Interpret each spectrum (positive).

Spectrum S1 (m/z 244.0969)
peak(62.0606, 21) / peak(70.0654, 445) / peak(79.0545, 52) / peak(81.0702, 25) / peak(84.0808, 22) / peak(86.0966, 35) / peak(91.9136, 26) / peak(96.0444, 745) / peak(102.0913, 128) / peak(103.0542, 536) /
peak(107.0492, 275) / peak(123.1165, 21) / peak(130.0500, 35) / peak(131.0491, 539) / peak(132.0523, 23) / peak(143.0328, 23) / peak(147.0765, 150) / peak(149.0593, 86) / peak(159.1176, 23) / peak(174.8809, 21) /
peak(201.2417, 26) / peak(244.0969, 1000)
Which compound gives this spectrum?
Best ion formula, uncertain: C14H14NO3+. Estimated probability 0.84. Retention time: 133 s.
Peak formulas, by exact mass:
  244.0969 C14H14NO3+ precursor
  149.0593 C9H9O2+ (C5H5NO lost)
  131.0491 C9H7O+ (C5H7NO2 lost)
  130.0500 C5H8NO3+ (C9H6 lost)
  107.0492 C7H7O+ (C7H7NO2 lost)
  103.0542 C8H7+ (C6H7NO3 lost)
  96.0444 C5H6NO+ (C9H8O2 lost)
  79.0545 C6H7+ (C8H7NO3 lost)
  70.0654 C4H8N+ (C10H6O3 lost)
Chance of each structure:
  2-(3-hydroxypyridin-1-ium-1-yl)-3-phenylpropanoate, O=C(O)C(Cc1ccccc1)[n+]1cccc(O)c1 as [M]+ (30%)
  3-phenyl-2-pyridin-2-yloxypropanoic acid, O=C(O)C(Cc1ccccc1)Oc1ccccn1 as [M+H]+ (4%)
  not listed (66%)

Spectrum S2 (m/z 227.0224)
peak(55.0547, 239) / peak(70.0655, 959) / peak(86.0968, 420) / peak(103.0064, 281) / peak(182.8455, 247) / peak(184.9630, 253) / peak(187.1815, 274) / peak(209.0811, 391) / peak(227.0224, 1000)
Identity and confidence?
Fragments with one fitting formula: 55.0547 C4H7+. Formula: undetermined. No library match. Retention time: 134 s.

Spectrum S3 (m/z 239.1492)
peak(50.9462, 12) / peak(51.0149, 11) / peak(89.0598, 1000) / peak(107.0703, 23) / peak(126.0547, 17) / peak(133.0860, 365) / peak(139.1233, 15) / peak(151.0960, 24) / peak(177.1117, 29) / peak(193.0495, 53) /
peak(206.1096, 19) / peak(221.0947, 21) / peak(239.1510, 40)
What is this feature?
[M+H]+ of C10H22O6; probably pentaethylene glycol, OCCOCCOCCOCCOCCO or a near isomer. Estimated probability 0.81. Retention time: 140 s.
Peak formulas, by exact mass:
  239.1510 C10H23O6+ precursor
  133.0860 C6H13O3+ (C4H10O3 lost)
  89.0598 C4H9O2+ (C6H14O4 lost)
Chance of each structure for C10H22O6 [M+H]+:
  pentaethylene glycol, OCCOCCOCCOCCOCCO (45%)
  not listed (55%)

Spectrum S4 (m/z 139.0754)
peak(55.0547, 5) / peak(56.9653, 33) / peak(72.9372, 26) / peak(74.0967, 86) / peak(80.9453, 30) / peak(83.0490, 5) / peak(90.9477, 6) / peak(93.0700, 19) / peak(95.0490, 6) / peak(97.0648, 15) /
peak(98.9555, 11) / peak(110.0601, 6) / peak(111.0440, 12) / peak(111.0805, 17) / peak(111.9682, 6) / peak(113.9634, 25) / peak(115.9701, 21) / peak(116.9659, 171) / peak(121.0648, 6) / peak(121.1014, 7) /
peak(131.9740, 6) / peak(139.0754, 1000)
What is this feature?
Best ion formula, uncertain: C8H11O2+. This scan alone may not settle the call. Retention time: 151 s.

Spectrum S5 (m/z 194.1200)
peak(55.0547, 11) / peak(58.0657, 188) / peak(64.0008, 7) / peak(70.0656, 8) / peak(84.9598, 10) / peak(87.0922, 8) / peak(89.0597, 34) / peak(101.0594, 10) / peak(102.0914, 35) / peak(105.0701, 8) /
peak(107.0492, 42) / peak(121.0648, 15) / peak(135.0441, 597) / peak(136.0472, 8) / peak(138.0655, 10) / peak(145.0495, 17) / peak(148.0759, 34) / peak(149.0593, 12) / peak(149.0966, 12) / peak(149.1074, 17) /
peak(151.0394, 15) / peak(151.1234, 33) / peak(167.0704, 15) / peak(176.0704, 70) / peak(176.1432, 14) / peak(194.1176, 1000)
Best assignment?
C11H16NO2+; most likely C11H15NO2 as [M+H]+. No structure assigned. Estimated probability 0.83. Retention time: 161 s.
Peak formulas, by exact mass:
  194.1176 C11H16NO2+ precursor
  148.0759 C9H10NO+ (C2H6O lost)
  135.0441 C8H7O2+ (C3H9N lost)
  107.0492 C7H7O+ (C4H9NO lost)
  102.0914 C5H12NO+ (C6H4O lost)
  58.0657 C3H8N+ (C8H8O2 lost)
Chance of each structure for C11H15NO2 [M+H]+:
  Butyl 4-aminobenzoate, CCCCOC(=O)c1ccc(N)cc1 (34%)
  pentyl pyridine-4-carboxylate, CCCCCOC(=O)c1ccncc1 (4%)
  not listed (62%)

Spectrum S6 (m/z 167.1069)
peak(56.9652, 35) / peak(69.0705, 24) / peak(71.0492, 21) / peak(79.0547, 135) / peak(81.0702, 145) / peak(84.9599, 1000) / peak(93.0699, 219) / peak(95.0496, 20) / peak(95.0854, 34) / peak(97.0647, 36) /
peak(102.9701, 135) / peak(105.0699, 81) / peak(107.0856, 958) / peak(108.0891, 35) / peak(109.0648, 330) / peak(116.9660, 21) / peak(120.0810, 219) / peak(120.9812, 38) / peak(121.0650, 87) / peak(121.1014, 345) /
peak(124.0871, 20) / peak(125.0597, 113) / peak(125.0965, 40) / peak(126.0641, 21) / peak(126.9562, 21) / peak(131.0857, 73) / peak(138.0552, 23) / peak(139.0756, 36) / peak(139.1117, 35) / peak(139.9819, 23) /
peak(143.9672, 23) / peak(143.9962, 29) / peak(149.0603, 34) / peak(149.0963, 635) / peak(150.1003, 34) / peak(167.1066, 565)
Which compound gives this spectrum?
Losses from the precursor: H2O to 149.0963, C3H6 to 125.0597, CH2O2 to 121.1014, C2H4O2 to 107.0856. Fragments with one fitting formula: 149.0963 C10H13O+, 125.0597 C7H9O2+, 121.1014 C9H13+, 121.0650 C8H9O+, 120.0810 C8H10N+, 109.0648 C7H9O+, 107.0856 C8H11+, 105.0699 C8H9+, 93.0699 C7H9+, 81.0702 C6H9+, 79.0547 C6H7+. Possible markers: 120.0810 (phenylalanine immonium). Formula: undetermined. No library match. Retention time: 163 s.

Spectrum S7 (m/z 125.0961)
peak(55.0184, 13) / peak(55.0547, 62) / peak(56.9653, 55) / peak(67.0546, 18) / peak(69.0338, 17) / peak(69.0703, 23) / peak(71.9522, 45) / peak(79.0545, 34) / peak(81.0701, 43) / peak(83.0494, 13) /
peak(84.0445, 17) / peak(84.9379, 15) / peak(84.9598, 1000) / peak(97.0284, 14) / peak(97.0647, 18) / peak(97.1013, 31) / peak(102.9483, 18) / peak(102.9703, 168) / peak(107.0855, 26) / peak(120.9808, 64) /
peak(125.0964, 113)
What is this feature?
C8H13O+; most likely C8H12O as [M+H]+. No structure assigned. Much of the strong signal is not assigned to this ion. Retention time: 167 s.

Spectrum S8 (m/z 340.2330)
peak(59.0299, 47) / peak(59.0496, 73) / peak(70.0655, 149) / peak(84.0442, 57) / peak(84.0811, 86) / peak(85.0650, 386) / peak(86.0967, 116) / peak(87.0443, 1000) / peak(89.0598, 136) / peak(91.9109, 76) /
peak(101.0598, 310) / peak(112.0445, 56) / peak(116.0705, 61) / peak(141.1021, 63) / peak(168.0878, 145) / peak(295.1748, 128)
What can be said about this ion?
Best ion formula, uncertain: C15H34NO7+. Estimated probability 0.66. Retention time: 167 s.
Peak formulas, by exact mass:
  295.1748 C13H27O7+ (C2H7N lost)
  101.0598 C5H9O2+
  89.0598 C4H9O2+
  87.0443 C4H7O2+
  85.0650 C5H9O+
  59.0496 C3H7O+
Chance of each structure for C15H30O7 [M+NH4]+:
  C=C(C)OCCOCCOCCOCCOCCOCCO (17%)
  CC(=O)OCCOCCOCCOCCOCCOC(C)C (12%)
  not listed (71%)

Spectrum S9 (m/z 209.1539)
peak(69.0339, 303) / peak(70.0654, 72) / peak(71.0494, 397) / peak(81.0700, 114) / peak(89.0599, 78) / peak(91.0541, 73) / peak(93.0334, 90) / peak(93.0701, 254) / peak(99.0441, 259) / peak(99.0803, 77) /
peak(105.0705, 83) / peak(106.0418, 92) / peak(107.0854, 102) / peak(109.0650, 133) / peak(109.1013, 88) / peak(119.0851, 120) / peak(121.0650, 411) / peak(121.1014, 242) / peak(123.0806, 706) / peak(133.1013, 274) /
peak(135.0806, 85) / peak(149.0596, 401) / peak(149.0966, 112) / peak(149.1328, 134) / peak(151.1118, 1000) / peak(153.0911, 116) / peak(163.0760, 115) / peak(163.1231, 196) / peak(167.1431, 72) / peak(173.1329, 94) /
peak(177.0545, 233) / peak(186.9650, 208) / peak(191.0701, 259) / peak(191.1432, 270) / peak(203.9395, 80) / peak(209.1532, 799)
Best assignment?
C13H21O2+; most likely C13H20O2 as [M+H]+. No structure assigned. Estimated probability 0.81. Retention time: 180 s.
Peak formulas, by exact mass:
  209.1532 C13H21O2+ precursor
  191.1432 C13H19O+ (H2O lost)
  173.1329 C13H17+ (2 H2O lost)
  167.1431 C11H19O+ (C2H2O lost)
  153.0911 C9H13O2+ (C4H8 lost)
  151.1118 C10H15O+ (C3H6O lost)
  149.1328 C11H17+ (C2H4O2 lost)
  149.0966 C10H13O+ (C3H8O lost)
  135.0806 C9H11O+ (C4H10O lost)
  133.1013 C10H13+ (C3H8O2 lost)
  123.0806 C8H11O+ (C5H10O lost)
  121.1014 C9H13+ (C4H8O2 lost)
  121.0650 C8H9O+ (C5H12O lost)
  119.0851 C9H11+ (C4H10O2 lost)
  109.1013 C8H13+ (C5H8O2 lost)
  109.0650 C7H9O+ (C6H12O lost)
  107.0854 C8H11+ (C5H10O2 lost)
  105.0705 C8H9+ (C5H12O2 lost)
  99.0803 C6H11O+ (C7H10O lost)
  99.0441 C5H7O2+ (C8H14 lost)
  93.0701 C7H9+ (C6H12O2 lost)
  93.0334 C6H5O+ (C7H16O lost)
  91.0541 C7H7+ (C6H14O2 lost)
  81.0700 C6H9+ (C7H12O2 lost)
  71.0494 C4H7O+ (C9H14O lost)
  69.0339 C4H5O+ (C9H16O lost)

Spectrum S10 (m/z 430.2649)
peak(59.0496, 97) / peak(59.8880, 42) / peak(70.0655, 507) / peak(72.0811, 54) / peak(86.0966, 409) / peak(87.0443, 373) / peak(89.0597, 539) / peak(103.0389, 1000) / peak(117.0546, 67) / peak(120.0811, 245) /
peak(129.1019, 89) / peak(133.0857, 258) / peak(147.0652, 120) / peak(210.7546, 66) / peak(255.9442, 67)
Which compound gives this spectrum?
The ion is C18H40NO10+. Class: Carboxylic acids and derivatives. This scan alone may not settle the call. Estimated probability 0.96. Retention time: 180 s.
Peak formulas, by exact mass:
  147.0652 C6H11O4+
  133.0857 C6H13O3+
  117.0546 C5H9O3+
  103.0389 C4H7O3+
  89.0597 C4H9O2+
  87.0443 C4H7O2+
  59.0496 C3H7O+

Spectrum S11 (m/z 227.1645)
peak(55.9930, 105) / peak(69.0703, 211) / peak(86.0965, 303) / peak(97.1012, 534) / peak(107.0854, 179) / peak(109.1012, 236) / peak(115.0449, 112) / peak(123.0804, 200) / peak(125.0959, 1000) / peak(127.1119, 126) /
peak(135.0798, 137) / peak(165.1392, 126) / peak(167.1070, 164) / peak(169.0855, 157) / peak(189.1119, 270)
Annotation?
Fragments with one fitting formula: 165.1392 C10H17N2+, 127.1119 C8H15O+, 123.0804 C8H11O+, 109.1012 C8H13+, 107.0854 C8H11+, 97.1012 C7H13+, 69.0703 C5H9+. Formula: undetermined. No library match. Retention time: 181 s.

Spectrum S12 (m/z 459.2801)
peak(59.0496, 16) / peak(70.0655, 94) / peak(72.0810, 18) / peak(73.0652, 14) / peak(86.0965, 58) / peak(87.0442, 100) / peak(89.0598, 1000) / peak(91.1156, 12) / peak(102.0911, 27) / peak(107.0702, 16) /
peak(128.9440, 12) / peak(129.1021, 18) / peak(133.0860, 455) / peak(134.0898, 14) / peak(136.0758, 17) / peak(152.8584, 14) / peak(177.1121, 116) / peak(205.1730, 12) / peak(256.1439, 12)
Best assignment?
Likely decaethylene glycol, OCCOCCOCCOCCOCCOCCOCCOCCOCCOCCO (C20H42O11, [M+H]+). Class: Organooxygen compounds. Estimated probability 0.90. Retention time: 182 s.
Peak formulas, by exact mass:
  177.1121 C8H17O4+ (*CCOCCOCCOCCO)
  133.0860 C6H13O3+ (*CCOCCOCCO)
  89.0598 C4H9O2+ (*CCOCCO)
  87.0442 C4H7O2+
Chance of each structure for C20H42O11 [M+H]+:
  decaethylene glycol, OCCOCCOCCOCCOCCOCCOCCOCCOCCOCCO (90%)
  not listed (10%)

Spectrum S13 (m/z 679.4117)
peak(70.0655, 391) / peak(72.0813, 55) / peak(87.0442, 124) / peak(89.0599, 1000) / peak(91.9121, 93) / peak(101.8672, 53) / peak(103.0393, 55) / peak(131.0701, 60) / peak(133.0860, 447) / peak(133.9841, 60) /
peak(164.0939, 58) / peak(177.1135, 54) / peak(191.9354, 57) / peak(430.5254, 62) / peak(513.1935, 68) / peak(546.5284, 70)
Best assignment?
Fragments with one fitting formula: 133.0860 C6H13O3+, 103.0393 C4H7O3+, 89.0599 C4H9O2+, 87.0442 C4H7O2+, 72.0813 C4H10N+, 70.0655 C4H8N+. Possible markers: 133.0860 (polyethylene glycol unit), 89.0599 (polyethylene glycol unit), 70.0655 (proline immonium). Formula: undetermined. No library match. Retention time: 192 s.

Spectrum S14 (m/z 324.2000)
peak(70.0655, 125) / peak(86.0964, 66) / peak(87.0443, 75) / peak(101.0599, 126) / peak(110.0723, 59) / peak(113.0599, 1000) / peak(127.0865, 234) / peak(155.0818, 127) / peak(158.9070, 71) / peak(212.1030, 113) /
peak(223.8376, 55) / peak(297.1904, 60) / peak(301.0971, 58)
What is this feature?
Fragments with one fitting formula: 155.0818 C7H11N2O2+, 127.0865 C6H11N2O+, 113.0599 C6H9O2+, 101.0599 C5H9O2+, 87.0443 C4H7O2+, 86.0964 C5H12N+, 70.0655 C4H8N+. Formula candidates: C18H30NO2S+, score 0.10. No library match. Retention time: 199 s.

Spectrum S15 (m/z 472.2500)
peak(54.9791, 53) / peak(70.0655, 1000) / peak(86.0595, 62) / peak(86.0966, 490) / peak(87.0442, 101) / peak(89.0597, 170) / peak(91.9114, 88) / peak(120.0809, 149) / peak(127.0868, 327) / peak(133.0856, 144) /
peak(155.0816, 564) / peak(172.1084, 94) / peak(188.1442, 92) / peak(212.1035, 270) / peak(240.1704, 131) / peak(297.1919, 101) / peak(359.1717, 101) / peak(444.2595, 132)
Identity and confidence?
Fragments with one fitting formula: 155.0816 C7H11N2O2+, 127.0868 C6H11N2O+, 120.0809 C8H10N+, 89.0597 C4H9O2+, 87.0442 C4H7O2+, 86.0966 C5H12N+, 86.0595 C4H8NO+, 70.0655 C4H8N+. Possible markers: 89.0597 (polyethylene glycol unit), 86.0966 (leucine or isoleucine immonium), 70.0655 (proline immonium). Formula: undetermined. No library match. Retention time: 199 s.

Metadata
Species: Homo sapiens
Acquired on: Q Exactive
Extract: 80% methanol
Time: 16:00 h
Material: saliva
Title: SEED - Saliva Dataset
